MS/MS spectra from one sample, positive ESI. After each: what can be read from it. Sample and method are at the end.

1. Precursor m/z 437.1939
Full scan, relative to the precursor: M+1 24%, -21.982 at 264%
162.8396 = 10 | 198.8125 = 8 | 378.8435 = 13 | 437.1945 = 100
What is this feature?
Ion formula probably C24H30NaO6+. Another ion of the same compound would help confirm this. Observed at 1414 s. CE 25.

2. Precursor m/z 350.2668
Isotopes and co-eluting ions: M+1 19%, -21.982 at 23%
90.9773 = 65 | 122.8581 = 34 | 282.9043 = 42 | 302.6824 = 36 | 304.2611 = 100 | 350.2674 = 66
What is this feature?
Ion formula probably C19H37NNaO3+. Much of the strong signal is not assigned to this ion. Observed at 1414 s. CE 25.

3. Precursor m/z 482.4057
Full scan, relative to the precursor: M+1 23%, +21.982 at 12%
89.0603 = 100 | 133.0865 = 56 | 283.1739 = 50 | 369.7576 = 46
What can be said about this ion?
Likely formula C25H52O7 ([M+NH4]+, ion C25H56NO7+). Likely class: Organooxygen compounds. A better scan would help confirm this. Estimated probability 0.91. Observed at 1415 s. CE 25.
Structure candidates for C25H52O7 [M+NH4]+, most likely first: CCCCCCCCCCCCCOCCOCCOCCOCCOCCOCCO: 0.23; CCCCCCCCCCCC(C)OCCOCCOCCOCCOCCOCCO (in silico): 0.05; other: 0.72

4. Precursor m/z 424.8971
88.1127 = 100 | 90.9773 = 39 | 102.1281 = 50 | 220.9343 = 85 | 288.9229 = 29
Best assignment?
Likely inorganic or metal-containing ion. Estimated probability 0.80. The spectrum may be mixed. Observed at 1415 s. CE 25.

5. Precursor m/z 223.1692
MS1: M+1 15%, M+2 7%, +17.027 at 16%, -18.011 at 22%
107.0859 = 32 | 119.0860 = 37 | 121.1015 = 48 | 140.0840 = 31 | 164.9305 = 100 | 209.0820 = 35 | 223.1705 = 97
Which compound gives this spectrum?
Ion formula probably C14H23O2+. Estimated probability 0.71. Observed at 1416 s. CE 25.
Structure candidates for C14H22O2 [M+H]+, most likely first: (2-butan-2-yl-1-ethynylcyclohexyl) acetate, C#CC1(OC(C)=O)CCCCC1C(C)CC: 0.09; COC(=O)C1CC2(C(C)C)C=CC1(C)CC2: 0.03; other: 0.88
Peak assignments: 223.1705 C14H23O2+ precursor; 121.1015 C9H13+; 119.0860 C9H11+; 107.0859 C8H11+

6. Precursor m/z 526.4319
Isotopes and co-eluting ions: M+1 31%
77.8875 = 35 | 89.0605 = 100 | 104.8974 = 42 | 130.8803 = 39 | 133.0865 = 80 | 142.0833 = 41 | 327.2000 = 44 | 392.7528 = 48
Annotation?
Ion formula probably C27H60NO8+. Observed at 1416 s. CE 25.

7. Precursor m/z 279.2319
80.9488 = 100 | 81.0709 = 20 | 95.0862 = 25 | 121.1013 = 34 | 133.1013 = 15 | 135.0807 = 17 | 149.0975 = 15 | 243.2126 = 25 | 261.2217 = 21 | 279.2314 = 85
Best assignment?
Small ions: 135.0807 C9H11O+, 133.1013 C10H13+, 121.1013 C9H13+, 95.0862 C7H11+. The spectrum may be mixed. Observed at 1417 s. CE 25.

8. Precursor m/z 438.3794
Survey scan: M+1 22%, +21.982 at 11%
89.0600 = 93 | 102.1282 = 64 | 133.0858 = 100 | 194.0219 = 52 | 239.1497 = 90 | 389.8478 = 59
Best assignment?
Ion formula probably C23H52NO6+. Estimated probability 0.86. Observed at 1417 s. CE 25.
Peak assignments: 239.1497 C10H23O6+

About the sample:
MS platform: Thermo Q Exactive Orbitrap
Method: positive ion mode
Run type: pooled QC
This injection: chromatography: Reversed phase; ACQUITY UPLC CSH C18 (150 x 2.1mm,1.7um); sample source: Renal cancer cells (RCC4) Factor Value[Ion
Dataset: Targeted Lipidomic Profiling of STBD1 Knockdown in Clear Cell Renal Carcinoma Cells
